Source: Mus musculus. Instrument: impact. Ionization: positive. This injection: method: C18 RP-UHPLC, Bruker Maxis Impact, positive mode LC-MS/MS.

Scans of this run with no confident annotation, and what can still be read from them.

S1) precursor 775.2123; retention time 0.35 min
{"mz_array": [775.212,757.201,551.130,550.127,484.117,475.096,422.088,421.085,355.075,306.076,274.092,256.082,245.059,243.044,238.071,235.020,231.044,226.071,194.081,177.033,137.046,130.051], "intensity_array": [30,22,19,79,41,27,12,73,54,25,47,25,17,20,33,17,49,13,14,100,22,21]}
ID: Tentative composition C26H43N6O17S2+.
Peak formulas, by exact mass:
- 775.212: C26H43N6O17S2+ (precursor)
- 757.201: C26H41N6O16S2+ (loss of H2O)
- 226.071: C10H12NO5+
- 194.081: C10H12NO3+
- 177.033: C5H9N2O3S+
- 130.051: C5H8NO3+
Ranked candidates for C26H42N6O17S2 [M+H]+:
- NC(CCC(=O)NC(CSSCC(NC(=O)CCC(NCC(=O)C(O)C(O)C(O)CO)C(=O)O)C(=O)NCC(=O)O)C(=O)NCC(=O)O)C(=O)O (in silico): 0.17
- other: 0.83

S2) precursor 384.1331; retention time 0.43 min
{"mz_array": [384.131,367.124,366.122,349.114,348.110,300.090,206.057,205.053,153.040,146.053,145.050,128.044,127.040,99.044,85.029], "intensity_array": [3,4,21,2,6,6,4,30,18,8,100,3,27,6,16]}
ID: Neutral losses: H2O to 366.122. Fragments with one fitting formula: 127.040 C6H7O3+, 85.029 C4H5O2+.

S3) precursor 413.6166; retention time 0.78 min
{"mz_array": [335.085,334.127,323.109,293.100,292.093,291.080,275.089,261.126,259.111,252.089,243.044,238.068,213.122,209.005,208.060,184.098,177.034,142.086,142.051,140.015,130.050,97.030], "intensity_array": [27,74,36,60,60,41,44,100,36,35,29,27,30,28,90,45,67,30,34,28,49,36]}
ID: Fragments with one fitting formula: 142.051 C6H8NO3+, 130.050 C5H8NO3+.

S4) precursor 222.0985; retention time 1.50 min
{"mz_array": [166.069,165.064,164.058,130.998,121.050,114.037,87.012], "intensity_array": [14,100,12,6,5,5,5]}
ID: [M+H]+ of C9H11N5O2; probably Isosepiapterin, CCC(=O)C1=Nc2c([nH]c(N)nc2=O)NC1 or a near isomer. Likely class: Pteridines and derivatives.
Peak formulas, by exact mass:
- 165.064: C6H7N5O+•
- 164.058: C6H6N5O+ (loss of C3H6O)
Ranked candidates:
- Isosepiapterin, CCC(=O)C1=Nc2c([nH]c(N)nc2=O)NC1 as [M+H]+: 0.49
- Dihydrobiopterin, CC(O)C(O)C1=Nc2c([nH]c(N)nc2=O)NC1 as [M+H-H2O]+: 0.10
- other: 0.41

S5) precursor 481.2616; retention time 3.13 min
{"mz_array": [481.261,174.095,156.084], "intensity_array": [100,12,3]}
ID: Tentative composition C20H42NaO11+. This ion alone may not settle the call.

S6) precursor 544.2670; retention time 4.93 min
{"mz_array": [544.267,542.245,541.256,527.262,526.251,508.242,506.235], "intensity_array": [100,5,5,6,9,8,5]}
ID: Tentative composition C31H39NNaO6+.
